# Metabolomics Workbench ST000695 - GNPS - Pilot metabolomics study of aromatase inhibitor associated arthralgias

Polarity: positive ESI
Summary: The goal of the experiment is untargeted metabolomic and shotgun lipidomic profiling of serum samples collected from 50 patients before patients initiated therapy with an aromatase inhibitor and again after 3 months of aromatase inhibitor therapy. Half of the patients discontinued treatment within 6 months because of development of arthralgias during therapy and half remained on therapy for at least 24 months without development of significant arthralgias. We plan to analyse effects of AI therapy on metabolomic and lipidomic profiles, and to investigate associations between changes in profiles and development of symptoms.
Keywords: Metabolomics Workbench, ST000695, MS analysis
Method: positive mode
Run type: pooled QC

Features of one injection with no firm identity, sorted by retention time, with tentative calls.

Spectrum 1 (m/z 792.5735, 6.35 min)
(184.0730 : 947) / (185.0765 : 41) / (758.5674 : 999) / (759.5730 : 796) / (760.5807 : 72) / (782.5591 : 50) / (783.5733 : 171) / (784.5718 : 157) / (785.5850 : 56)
Tentative composition C42H83NO10P+. This spectrum alone may not be enough to confirm it.

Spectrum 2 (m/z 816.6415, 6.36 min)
(184.0724 : 147) <C5H15NO4P+> / (758.5675 : 999) <C42H81NO8P+ (C4H10 lost)>
Tentative composition C46H91NO8P+. (p = 0.64)

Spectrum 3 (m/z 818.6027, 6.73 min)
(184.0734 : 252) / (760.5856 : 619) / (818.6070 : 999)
Tentative composition C48H85NO7P+. A better scan would help confirm this.

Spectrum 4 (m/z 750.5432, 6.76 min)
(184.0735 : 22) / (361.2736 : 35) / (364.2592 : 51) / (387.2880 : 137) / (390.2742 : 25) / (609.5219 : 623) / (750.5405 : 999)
Ion formula C43H77NO7P+; adduct and structure open.

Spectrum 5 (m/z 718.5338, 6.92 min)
(184.0725 : 103) <C5H15NO4P+> / (577.5184 : 999) <C37H69O4+>
Tentative composition C39H77NO8P+. Class: Glycerophospholipids. (p = 0.82)

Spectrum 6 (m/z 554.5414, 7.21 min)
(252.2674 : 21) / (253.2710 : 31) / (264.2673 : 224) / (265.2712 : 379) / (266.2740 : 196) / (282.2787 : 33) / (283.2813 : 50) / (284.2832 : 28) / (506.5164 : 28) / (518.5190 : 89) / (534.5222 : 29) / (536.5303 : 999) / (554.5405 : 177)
Tentative composition C35H70NO3+. What was isolated is the M+2 isotope of that ion.

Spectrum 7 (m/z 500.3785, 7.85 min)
(59.0510 : 43) / (59.0543 : 14) / (99.0819 : 12) / (115.0718 : 19) / (117.0910 : 128) <C6H13O2+> / (175.1334 : 65) <C9H19O3+> / (175.1455 : 31) / (233.1755 : 55) <C12H25O4+> / (306.1937 : 21) / (374.9547 : 57) / (483.3525 : 553) <C24H51O9+ (NH3 lost)> / (500.3768 : 999) <C24H54NO9+ (precursor)>
[M+NH4]+ of C24H50O9; a weak lead is PPG (8), CC(O)COC(C)COC(C)COC(C)COC(C)COC(C)COC(C)COC(C)CO or something close to it. Class: Organooxygen compounds. (p = 0.66).
Structure candidates for C24H50O9 [M+NH4]+, most likely first: PPG (8), CC(O)COC(C)COC(C)COC(C)COC(C)COC(C)COC(C)COC(C)CO (0.10) | CC(O)COC(C)COC(C)COC(C)COCC(C)OCC(C)OCC(C)OCC(C)O (0.07) | OCCCOCCCOCCCOCCCOCCCOCCCOCCCOCCCO (0.06) | none of these (0.77)

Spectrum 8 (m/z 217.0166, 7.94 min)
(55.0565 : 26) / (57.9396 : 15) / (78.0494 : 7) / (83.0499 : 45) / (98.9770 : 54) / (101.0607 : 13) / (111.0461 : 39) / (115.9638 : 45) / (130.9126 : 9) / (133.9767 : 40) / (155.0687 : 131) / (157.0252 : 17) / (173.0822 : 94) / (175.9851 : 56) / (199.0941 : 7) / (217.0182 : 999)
Small ions: 83.0499 C5H7O+.

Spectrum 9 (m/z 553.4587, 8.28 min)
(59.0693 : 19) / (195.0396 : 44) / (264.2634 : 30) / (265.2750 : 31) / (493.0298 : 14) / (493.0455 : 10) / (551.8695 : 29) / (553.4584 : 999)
Ion formula C35H62NaO3+; adduct and structure open. This ion alone may not settle the call.

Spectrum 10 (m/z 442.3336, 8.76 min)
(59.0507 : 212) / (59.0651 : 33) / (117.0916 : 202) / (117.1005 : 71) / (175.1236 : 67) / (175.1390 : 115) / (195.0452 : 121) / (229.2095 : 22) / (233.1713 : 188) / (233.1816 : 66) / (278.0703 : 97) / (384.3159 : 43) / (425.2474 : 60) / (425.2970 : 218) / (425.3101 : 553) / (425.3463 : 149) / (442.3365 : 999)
Tentative composition C21H48NO8+. A better scan would help confirm this.

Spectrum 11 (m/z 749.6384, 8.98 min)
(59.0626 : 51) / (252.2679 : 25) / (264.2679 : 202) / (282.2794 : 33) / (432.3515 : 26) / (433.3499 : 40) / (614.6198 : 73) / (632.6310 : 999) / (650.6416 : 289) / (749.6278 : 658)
Tentative formulas, best first: C45H85N2O6+ 0.17.

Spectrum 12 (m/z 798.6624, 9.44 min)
(161.1314 : 31) <C12H17+> / (184.0731 : 24) / (217.0185 : 61) / (313.2733 : 12) / (411.0441 : 119) / (499.3749 : 29) <C32H51O4+> / (501.3937 : 92) <C32H53O4+> / (525.3910 : 130) <C34H53O4+> / (527.4114 : 30) <C34H55O4+> / (575.5017 : 472) <C37H67O4+> / (577.5121 : 10) / (577.5287 : 12) / (605.0787 : 38) / (739.4606 : 10) / (781.7042 : 11) / (798.6561 : 999) <C50H88NO6+ (precursor)>
Tentative composition C50H88NO6+.

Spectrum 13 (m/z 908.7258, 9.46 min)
(184.0713 : 13) / (311.2584 : 14) / (337.2751 : 17) <C21H37O3+> / (339.2903 : 9) / (573.4835 : 36) <C37H65O4+> / (587.4664 : 28) <C37H63O5+> / (595.4745 : 10) / (597.4880 : 382) <C39H65O4+> / (599.5032 : 235) <C39H67O4+> / (601.5215 : 52) <C39H69O4+> / (609.4587 : 9) / (611.4628 : 19) <C39H63O5+> / (613.4796 : 23) <C39H65O5+> / (621.4891 : 27) <C41H65O4+> / (623.5066 : 35) <C41H67O4+> / (625.5277 : 9) / (873.6910 : 24) <C57H93O6+ (H2O + NH3 lost)> / (891.7060 : 156) <C57H95O7+ (NH3 lost)> / (908.7346 : 999) <C57H98NO7+ (precursor)>
Ion C57H98NO7+, likely [M+NH4]+ of C57H94O7; structure open. Class: Glycerolipids. (p = 0.98)

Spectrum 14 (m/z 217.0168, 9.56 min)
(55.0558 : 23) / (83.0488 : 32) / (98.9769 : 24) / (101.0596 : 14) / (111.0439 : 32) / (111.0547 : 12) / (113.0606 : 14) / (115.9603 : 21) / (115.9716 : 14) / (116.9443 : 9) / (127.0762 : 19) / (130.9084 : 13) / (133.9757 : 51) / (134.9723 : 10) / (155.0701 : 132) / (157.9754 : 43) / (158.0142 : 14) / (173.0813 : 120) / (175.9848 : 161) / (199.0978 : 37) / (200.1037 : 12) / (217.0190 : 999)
Small ions: 113.0606 C6H9O2+.

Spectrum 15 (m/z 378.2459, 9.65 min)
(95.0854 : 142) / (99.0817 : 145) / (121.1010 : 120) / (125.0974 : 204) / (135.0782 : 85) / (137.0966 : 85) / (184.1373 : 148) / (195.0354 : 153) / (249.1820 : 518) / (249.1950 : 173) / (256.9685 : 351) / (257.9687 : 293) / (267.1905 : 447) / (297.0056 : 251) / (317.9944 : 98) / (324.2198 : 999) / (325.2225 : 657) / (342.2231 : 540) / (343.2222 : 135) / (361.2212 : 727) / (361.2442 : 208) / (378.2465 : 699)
Precursor loses NH3 to 361.2212. Small ions: 137.0966 C9H13O+, 121.1010 C9H13+, 95.0854 C7H11+.
